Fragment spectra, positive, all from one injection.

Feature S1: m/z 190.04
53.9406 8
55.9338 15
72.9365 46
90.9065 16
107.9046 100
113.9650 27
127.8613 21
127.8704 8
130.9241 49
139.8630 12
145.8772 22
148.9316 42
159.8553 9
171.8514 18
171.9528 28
Reads as inorganic or metal-containing ion. Estimated probability 0.80. RT = 19.8 min

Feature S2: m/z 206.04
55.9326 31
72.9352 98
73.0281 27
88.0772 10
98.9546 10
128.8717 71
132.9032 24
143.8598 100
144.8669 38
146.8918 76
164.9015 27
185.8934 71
Reads as inorganic or metal-containing ion. Estimated probability 0.80. RT = 19.8 min

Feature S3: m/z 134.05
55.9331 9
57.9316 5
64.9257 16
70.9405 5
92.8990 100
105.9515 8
Reads as inorganic or metal-containing ion. Estimated probability 0.80. RT = 19.8 min

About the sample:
Acquired on: ABI Sciex 5600 TripleTOF
Sample: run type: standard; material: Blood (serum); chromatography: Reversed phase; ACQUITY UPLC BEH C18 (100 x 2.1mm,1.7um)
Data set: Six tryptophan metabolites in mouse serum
